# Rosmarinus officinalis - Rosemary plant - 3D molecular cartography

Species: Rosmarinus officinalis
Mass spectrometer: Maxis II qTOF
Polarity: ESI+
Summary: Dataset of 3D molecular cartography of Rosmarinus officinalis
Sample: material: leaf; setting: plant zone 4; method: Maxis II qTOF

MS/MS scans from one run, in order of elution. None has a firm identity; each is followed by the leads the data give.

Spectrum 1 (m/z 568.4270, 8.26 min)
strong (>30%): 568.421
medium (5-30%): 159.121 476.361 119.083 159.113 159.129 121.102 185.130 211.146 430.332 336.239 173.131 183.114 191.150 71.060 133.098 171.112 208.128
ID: By mass alone: 121.102 C9H13+, 71.060 C3H7N2+. No formula scored well. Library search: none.

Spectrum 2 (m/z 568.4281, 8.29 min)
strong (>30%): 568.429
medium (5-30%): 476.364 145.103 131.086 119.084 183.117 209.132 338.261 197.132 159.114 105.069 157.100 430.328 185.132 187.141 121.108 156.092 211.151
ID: By mass alone: 131.086 C10H11+, 105.069 C8H9+. No formula scored well. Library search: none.

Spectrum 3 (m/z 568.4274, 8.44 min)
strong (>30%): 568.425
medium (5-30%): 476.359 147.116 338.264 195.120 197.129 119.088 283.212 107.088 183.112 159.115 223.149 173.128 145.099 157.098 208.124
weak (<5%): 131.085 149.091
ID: By mass alone: 149.091 C5H13N2O3+, 131.085 C10H11+. No formula scored well. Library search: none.

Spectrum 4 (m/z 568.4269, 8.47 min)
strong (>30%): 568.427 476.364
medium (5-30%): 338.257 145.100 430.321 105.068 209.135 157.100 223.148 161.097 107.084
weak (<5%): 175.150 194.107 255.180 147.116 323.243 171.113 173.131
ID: No formula scored well. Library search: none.

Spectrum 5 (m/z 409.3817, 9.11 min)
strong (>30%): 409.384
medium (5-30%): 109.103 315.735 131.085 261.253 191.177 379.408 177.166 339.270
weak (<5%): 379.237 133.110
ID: Tentative composition C30H49+.

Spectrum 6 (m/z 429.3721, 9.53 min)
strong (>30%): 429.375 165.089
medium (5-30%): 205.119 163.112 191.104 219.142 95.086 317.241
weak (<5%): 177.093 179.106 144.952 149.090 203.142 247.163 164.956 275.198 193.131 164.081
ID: The ion is C29H49O2+.

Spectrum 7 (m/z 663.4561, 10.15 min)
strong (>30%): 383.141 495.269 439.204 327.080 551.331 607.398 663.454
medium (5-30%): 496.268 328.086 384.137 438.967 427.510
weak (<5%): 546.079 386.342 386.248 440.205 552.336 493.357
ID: Likely Tris(2,4-di-tert-butylphenyl)phosphate, CC(C)(C)c1ccc(OP(=O)(Oc2ccc(C(C)(C)C)cc2C(C)(C)C)Oc2ccc(C(C)(C)C)cc2C(C)(C)C)c(C(C)(C)C)c1 (C42H63O4P, [M+H]+).
